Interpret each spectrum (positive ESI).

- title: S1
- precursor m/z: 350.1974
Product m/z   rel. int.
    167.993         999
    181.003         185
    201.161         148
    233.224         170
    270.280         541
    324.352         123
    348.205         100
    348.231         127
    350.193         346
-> Tentative composition C20H32NS2+. This scan alone may not settle the call. tR 9.9 min.

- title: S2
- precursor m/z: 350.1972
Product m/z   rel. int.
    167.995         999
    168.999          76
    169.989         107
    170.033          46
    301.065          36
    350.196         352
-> Composition C20H32NS2+; not identified further. This scan alone may not settle the call. tR 10.0 min.

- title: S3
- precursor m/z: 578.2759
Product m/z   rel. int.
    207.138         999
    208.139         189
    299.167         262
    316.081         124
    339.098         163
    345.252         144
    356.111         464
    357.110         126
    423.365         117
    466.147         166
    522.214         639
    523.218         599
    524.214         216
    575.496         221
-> Neutral losses: C4H8 to 522.214. Formula candidates: C33H40NO8+ (63% of fragment height). tR 9.6 min.

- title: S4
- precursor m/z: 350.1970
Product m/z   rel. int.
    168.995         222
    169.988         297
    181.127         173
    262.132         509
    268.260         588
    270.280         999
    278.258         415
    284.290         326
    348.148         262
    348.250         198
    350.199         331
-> Tentative composition C20H32NS2+. This scan alone may not settle the call. Some main peaks are unassigned, so the spectrum may be mixed. tR 9.8 min.

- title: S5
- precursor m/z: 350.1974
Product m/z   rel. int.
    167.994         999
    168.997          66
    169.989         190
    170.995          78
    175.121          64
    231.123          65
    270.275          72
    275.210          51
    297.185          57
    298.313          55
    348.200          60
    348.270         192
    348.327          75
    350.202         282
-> Tentative composition C20H32NS2+. This scan alone may not settle the call. tR 9.9 min.

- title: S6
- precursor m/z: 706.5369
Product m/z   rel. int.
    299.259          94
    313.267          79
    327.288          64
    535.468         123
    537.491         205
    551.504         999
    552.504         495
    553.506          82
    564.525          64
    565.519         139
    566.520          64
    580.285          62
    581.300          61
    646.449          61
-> Ion C38H77NO8P+, likely [M+H]+ of C38H76NO8P; structure open. Estimated probability 0.82. tR 9.9 min.
Peak formulas, by exact mass: 299.259 = C18H35O3+; 327.288 = C20H39O3+; 537.491 = C37H63NO+•; 551.504 = C35H67O4+; 565.519 = C36H69O4+
Ranked candidates for C38H76NO8P [M+H]+: CCCCCCCCCCCCCCCC(=O)OCC(COP(=O)(O)OC(C)CN)OC(=O)CCCCCCCCCCCCCCC: 0.04; CCCCCCCCCCCCCCCC(=O)OCC(COP(=O)(O)OCCCN)OC(=O)CCCCCCCCCCCCCCC: 0.03; not listed: 0.93

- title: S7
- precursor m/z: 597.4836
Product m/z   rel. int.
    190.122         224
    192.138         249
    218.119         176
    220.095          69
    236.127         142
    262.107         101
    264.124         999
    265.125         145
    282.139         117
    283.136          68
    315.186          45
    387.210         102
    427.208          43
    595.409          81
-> Tentative composition C34H65N2O6+. This ion alone may not settle the call. tR 9.8 min.

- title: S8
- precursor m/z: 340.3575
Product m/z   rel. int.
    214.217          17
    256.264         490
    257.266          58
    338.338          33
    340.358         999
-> Ion C22H46NO+, likely [M+H]+ of C22H45NO; structure open. This scan alone may not settle the call. Estimated probability 0.84. tR 9.9 min.
Peak formulas, by exact mass: 256.264 = C16H34NO+ (C6H12 lost); 340.358 = precursor
Ranked candidates for C22H45NO [M+H]+: N-hexylhexadecanamide, CCCCCCCCCCCCCCCC(=O)NCCCCCC: 0.43; not listed: 0.57

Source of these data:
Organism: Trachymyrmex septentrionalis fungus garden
Mass spectrometer: maXis
Method: C18 reversed phase, ESI, maXis Q-TOF
Material: fungus garden
Extract: dichloromethane/methanol
Title: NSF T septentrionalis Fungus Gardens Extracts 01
